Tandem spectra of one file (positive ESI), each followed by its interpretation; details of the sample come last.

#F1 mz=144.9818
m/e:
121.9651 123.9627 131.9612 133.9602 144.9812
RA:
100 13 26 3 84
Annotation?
Reads as inorganic or metal-containing ion. It comes off at 14.6 min.

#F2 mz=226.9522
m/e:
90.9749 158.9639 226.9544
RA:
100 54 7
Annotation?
Reads as inorganic or metal-containing ion. It comes off at 14.6 min.

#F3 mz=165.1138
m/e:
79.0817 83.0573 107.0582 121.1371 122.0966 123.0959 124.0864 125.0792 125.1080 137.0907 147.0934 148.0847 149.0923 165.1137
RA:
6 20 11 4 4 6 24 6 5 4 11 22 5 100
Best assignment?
Composition C8H13N4+; not identified further. This scan alone may not settle the call. It comes off at 14.6 min.

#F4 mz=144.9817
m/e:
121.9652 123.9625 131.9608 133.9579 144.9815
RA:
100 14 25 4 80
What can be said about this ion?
Reads as inorganic or metal-containing ion. It comes off at 14.6 min.

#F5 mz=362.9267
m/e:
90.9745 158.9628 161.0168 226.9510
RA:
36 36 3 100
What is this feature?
Reads as inorganic or metal-containing ion. It comes off at 14.6 min.

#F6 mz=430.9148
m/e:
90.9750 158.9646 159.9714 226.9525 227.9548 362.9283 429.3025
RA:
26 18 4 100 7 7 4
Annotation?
Reads as inorganic or metal-containing ion. It comes off at 14.6 min.

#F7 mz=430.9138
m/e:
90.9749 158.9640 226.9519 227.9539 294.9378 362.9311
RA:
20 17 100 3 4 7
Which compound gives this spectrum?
Reads as inorganic or metal-containing ion. It comes off at 14.6 min.

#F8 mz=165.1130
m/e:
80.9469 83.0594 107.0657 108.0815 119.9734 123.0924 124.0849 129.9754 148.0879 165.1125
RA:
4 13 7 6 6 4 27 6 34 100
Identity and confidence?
Best ion formula, uncertain: C8H13N4+. This scan alone may not settle the call. It comes off at 14.6 min.

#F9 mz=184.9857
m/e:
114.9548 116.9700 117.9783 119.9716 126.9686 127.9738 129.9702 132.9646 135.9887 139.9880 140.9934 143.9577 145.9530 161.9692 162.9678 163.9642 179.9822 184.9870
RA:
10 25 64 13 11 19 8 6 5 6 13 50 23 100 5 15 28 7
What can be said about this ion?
Reads as inorganic or metal-containing ion. It comes off at 14.7 min.

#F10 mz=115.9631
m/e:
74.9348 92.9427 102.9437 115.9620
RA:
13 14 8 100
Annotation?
Reads as inorganic or metal-containing ion. This scan alone may not settle the call. It comes off at 14.7 min.

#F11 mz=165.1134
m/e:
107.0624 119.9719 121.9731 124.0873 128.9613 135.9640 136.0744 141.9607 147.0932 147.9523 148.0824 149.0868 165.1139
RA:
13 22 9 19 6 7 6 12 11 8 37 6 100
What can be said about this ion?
Composition C8H13N4+; not identified further. This scan alone may not settle the call. It comes off at 14.7 min.

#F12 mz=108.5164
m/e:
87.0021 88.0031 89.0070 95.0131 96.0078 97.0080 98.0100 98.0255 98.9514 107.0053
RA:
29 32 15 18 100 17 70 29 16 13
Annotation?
No formula scored well. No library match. It comes off at 14.7 min.

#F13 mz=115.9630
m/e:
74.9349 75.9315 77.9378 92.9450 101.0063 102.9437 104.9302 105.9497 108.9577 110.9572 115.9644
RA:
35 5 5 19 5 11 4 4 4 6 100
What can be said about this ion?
Reads as inorganic or metal-containing ion. This scan alone may not settle the call. It comes off at 14.7 min.

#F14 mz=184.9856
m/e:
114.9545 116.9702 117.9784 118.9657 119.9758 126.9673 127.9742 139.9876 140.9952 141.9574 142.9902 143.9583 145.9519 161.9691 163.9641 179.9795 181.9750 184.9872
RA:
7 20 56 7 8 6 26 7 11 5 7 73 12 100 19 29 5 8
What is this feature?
Reads as inorganic or metal-containing ion. It comes off at 14.7 min.

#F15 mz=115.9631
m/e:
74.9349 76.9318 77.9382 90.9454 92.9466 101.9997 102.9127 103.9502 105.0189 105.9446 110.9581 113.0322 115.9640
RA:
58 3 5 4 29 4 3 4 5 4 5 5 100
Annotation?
Reads as inorganic or metal-containing ion. This scan alone may not settle the call. It comes off at 14.7 min.

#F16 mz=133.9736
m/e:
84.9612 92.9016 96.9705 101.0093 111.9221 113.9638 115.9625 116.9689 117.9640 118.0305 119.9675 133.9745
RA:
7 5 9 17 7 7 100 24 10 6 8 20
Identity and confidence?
Precursor loses H2O to 115.9625. Ion C3H4NOS2+, likely [M+H]+ of C3H3NOS2; structure open. This scan alone may not settle the call. It comes off at 14.7 min.

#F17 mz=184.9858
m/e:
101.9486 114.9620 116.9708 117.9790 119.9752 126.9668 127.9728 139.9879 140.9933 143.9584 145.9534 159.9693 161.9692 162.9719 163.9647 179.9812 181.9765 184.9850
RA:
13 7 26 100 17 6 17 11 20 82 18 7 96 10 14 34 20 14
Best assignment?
Reads as inorganic or metal-containing ion. It comes off at 14.7 min.

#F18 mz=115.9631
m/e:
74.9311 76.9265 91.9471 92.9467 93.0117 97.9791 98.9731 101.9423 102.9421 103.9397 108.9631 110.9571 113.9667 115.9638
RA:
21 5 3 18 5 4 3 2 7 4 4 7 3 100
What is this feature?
Reads as inorganic or metal-containing ion. It comes off at 14.7 min.

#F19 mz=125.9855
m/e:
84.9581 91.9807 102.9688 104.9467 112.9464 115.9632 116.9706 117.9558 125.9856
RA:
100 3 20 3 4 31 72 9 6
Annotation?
Reads as inorganic or metal-containing ion. It comes off at 14.7 min.

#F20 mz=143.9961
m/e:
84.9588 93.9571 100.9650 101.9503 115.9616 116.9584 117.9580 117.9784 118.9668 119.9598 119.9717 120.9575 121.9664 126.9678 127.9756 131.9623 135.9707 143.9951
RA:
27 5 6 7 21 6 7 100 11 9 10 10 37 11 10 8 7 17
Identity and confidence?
Reads as inorganic or metal-containing ion. It comes off at 14.7 min.

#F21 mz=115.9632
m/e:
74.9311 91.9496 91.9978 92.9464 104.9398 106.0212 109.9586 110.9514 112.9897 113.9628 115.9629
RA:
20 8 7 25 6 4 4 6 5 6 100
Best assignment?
Reads as inorganic or metal-containing ion. It comes off at 14.7 min.

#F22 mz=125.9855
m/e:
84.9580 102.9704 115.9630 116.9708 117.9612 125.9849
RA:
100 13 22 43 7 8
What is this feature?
Reads as inorganic or metal-containing ion. It comes off at 14.7 min.

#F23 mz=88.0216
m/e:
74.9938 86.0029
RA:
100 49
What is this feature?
Composition C3H6NS+; not identified further. This scan alone may not settle the call. It comes off at 14.7 min.

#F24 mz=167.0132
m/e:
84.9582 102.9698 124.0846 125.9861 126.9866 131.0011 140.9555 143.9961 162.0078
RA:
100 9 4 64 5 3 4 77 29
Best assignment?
Reads as inorganic or metal-containing ion. It comes off at 14.7 min.

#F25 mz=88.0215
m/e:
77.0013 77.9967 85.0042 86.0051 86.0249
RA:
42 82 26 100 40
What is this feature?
Composition C3H6NS+; not identified further. This scan alone may not settle the call. It comes off at 14.8 min.

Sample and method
Organism: Mus musculus
Mass spectrometer: maXis
Preparation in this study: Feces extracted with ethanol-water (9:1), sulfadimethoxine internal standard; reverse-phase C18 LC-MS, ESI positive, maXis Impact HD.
Sample: treatment: normal chow diet; genotype: Iga knockout; time: 11 months; health: NASH, adenomas, no IgA; strain: C57Bl/6; material: feces; extract: ethanol-water (9:1); method: reverse phase C18, ESI positive, maXis Impact HD; antibiotics: none
Data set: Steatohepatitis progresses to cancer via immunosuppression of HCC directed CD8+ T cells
